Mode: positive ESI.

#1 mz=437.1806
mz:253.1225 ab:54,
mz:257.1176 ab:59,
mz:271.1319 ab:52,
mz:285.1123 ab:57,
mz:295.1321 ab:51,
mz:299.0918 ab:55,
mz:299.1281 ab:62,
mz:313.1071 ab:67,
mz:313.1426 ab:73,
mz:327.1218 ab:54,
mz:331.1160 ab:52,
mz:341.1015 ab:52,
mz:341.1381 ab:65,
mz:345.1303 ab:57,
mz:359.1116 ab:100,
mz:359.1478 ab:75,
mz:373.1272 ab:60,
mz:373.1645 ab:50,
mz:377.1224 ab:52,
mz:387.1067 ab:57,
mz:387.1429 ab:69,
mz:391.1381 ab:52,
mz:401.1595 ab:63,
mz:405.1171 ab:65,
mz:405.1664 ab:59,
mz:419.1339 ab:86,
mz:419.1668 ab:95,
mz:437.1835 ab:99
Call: Composition C22H29O9+; not identified further. A better scan would help confirm this. Eluted at 13.4 min.

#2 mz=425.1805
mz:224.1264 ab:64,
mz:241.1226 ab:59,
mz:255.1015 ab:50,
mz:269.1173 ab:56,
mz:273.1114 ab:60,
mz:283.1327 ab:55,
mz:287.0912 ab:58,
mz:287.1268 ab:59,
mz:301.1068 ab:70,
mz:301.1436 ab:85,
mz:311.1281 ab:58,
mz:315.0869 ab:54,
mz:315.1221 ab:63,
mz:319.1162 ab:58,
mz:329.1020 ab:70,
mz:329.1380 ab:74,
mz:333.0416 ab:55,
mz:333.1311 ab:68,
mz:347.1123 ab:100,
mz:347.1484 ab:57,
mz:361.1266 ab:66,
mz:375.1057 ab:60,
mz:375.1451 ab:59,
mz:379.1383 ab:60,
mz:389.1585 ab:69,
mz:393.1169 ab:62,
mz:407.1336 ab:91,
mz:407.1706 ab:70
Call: C21H29O9+; most likely C21H28O9 as [M+H]+. No structure assigned. (p = 0.89). Eluted at 13.5 min.
Annotated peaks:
407.1706 = C21H27O8+ (H2O lost)
379.1383 = C19H23O8+ (C2H6O lost)
375.1451 = C20H23O7+ (CH6O2 lost)
347.1484 = C19H23O6+ (C2H6O3 lost)
347.1123 = C18H19O7+ (C3H10O2 lost)
329.1380 = C19H21O5+ (C2H8O4 lost)
329.1020 = C18H17O6+ (C3H12O3 lost)
315.1221 = C18H19O5+
311.1281 = C19H19O4+
301.1436 = C18H21O4+
283.1327 = C18H19O3+
273.1114 = C16H17O4+
241.1226 = C16H17O2+

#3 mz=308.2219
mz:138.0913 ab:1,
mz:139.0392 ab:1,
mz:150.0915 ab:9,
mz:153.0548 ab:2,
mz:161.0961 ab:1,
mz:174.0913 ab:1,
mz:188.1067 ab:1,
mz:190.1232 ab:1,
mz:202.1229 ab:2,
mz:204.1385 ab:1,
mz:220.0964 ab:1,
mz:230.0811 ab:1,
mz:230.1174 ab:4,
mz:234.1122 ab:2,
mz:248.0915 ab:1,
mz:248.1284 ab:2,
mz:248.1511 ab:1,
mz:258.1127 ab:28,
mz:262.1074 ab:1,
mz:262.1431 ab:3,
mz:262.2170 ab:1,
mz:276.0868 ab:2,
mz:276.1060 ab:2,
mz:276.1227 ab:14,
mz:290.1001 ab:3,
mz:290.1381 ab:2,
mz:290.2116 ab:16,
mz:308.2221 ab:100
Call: C18H30NO3+; most likely C18H29NO3 as [M+H]+. No structure assigned. Eluted at 13.5 min.

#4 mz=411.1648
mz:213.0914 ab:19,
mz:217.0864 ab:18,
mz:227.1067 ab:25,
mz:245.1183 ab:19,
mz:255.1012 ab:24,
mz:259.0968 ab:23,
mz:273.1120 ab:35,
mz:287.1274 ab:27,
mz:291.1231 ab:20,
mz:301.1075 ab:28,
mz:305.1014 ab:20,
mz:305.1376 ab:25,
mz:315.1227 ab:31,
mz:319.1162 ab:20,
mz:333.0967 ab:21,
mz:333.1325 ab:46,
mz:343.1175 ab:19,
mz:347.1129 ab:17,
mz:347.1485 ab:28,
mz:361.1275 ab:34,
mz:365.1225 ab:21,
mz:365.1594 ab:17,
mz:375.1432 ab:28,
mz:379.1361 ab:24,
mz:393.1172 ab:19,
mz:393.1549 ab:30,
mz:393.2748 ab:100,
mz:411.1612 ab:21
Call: C20H27O9+; most likely C20H26O9 as [M+H]+. No structure assigned. (p = 0.92). Eluted at 13.5 min.
Annotated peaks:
411.1612 = C20H27O9+ precursor
393.1549 = C20H25O8+ (H2O lost)
375.1432 = C20H23O7+ (2 H2O lost)
365.1594 = C19H25O7+ (CH2O2 lost)
365.1225 = C18H21O8+ (C2H6O lost)
361.1275 = C19H21O7+ (CH6O2 lost)
347.1485 = C19H23O6+ (CH2O2 + H2O lost)
347.1129 = C18H19O7+ (C2H8O2 lost)
343.1175 = C19H19O6+ (CH8O3 lost)
333.0967 = C17H17O7+ (C3H10O2 lost)
315.1227 = C18H19O5+ (C2H8O4 lost)
305.1376 = C17H21O5+
305.1014 = C16H17O6+
301.1075 = C17H17O5+
291.1231 = C16H19O5+
287.1274 = C17H19O4+
273.1120 = C16H17O4+
259.0968 = C15H15O4+
245.1183 = C15H17O3+
227.1067 = C15H15O2+
217.0864 = C13H13O3+
213.0914 = C14H13O2+

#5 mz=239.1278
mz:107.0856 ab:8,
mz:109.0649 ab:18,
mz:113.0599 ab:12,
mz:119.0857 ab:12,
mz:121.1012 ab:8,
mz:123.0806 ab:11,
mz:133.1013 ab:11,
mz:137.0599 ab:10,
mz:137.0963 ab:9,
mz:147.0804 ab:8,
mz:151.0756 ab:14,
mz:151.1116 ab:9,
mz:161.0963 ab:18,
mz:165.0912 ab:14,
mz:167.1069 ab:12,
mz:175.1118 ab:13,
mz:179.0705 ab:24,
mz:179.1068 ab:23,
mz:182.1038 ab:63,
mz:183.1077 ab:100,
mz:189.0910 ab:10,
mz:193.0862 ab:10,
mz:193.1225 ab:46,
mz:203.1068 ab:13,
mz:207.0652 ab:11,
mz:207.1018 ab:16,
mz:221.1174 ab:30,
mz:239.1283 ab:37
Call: C13H19O4+; most likely C13H18O4 as [M+H]+. No structure assigned. (p = 0.84). Eluted at 13.6 min.
Annotated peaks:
239.1283 = C13H19O4+ precursor
221.1174 = C13H17O3+ (H2O lost)
207.1018 = C12H15O3+ (CH4O lost)
203.1068 = C13H15O2+ (2 H2O lost)
193.1225 = C12H17O2+ (CH2O2 lost)
193.0862 = C11H13O3+ (C2H6O lost)
189.0910 = C12H13O2+ (CH6O2 lost)
179.1068 = C11H15O2+ (C2H4O2 lost)
179.0705 = C10H11O3+ (C3H8O lost)
175.1118 = C12H15O+ (CH2O2 + H2O lost)
167.1069 = C10H15O2+ (C3H4O2 lost)
165.0912 = C10H13O2+ (C3H6O2 lost)
161.0963 = C11H13O+ (C2H6O3 lost)
151.1116 = C10H15O+ (C3H4O3 lost)
151.0756 = C9H11O2+ (C4H8O2 lost)
147.0804 = C10H11O+ (C3H8O3 lost)
137.0963 = C9H13O+
137.0599 = C8H9O2+
133.1013 = C10H13+
123.0806 = C8H11O+
121.1012 = C9H13+
119.0857 = C9H11+
113.0599 = C6H9O2+
109.0649 = C7H9O+
107.0856 = C8H11+

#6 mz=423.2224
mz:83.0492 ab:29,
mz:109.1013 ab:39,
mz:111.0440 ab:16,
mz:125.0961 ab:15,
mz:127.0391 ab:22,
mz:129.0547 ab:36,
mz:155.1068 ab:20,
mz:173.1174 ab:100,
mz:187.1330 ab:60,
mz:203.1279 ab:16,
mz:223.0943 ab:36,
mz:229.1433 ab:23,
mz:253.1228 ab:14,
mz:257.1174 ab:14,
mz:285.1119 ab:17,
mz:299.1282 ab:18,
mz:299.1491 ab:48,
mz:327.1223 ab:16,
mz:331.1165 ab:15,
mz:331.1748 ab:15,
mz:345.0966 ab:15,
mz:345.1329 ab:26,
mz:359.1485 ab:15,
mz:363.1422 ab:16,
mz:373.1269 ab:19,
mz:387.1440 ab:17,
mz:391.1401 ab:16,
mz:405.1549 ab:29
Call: C19H35O10+; most likely C19H34O10 as [M+H]+. No structure assigned. Eluted at 13.7 min.

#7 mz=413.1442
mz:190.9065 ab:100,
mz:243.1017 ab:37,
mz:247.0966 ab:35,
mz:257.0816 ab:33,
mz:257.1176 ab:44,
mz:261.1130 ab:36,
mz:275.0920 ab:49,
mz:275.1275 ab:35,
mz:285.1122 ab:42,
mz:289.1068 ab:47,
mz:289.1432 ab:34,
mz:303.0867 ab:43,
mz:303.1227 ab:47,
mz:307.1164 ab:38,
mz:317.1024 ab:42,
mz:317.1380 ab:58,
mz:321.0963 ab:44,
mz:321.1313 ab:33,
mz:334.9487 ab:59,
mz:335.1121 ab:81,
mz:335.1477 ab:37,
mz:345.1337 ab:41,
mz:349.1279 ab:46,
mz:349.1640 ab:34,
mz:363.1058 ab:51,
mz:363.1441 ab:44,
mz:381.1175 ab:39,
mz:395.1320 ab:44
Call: C19H25O10+; most likely C19H24O10 as [M+H]+. No structure assigned. (p = 0.87). Eluted at 13.7 min.
Annotated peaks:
381.1175 = C18H21O9+ (CH4O lost)
349.1279 = C18H21O7+ (CH2O2 + H2O lost)
335.1121 = C17H19O7+ (C2H6O3 lost)
321.0963 = C16H17O7+ (C3H8O3 lost)
317.1380 = C18H21O5+ (CH4O5 lost)
317.1024 = C17H17O6+ (C2H8O4 lost)
303.1227 = C17H19O5+
303.0867 = C16H15O6+
289.1432 = C17H21O4+
289.1068 = C16H17O5+
285.1122 = C17H17O4+
275.1275 = C16H19O4+
275.0920 = C15H15O5+
261.1130 = C15H17O4+
257.1176 = C16H17O3+
247.0966 = C14H15O4+
243.1017 = C15H15O3+

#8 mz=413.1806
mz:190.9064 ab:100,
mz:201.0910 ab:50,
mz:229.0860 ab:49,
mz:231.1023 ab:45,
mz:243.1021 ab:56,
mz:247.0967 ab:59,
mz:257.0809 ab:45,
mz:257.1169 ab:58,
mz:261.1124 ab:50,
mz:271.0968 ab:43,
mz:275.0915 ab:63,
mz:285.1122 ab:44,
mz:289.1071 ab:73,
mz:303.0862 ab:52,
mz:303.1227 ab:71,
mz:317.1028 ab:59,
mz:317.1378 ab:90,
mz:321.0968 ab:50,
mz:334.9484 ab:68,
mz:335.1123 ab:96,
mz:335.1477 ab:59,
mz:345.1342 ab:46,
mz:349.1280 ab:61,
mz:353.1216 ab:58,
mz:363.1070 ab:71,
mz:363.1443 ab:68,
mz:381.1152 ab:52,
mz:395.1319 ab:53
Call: C20H29O9+; most likely C20H28O9 as [M+H]+. No structure assigned. (p = 0.87). Eluted at 13.7 min.
Annotated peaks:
363.1443 = C19H23O7+ (CH6O2 lost)
349.1280 = C18H21O7+ (C2H8O2 lost)
345.1342 = C19H21O6+ (CH8O3 lost)
335.1123 = C17H19O7+ (C3H10O2 lost)
317.1378 = C18H21O5+ (C2H8O4 lost)
317.1028 = C17H17O6+ (C3H12O3 lost)
303.1227 = C17H19O5+
285.1122 = C17H17O4+
261.1124 = C15H17O4+
247.0967 = C14H15O4+
231.1023 = C14H15O3+
201.0910 = C13H13O2+

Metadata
Source given for the study: environmental samples
Method: laboratory 24
Extract: PPL solid-phase extraction
Material: algae extract 45% in marine DOM
Title: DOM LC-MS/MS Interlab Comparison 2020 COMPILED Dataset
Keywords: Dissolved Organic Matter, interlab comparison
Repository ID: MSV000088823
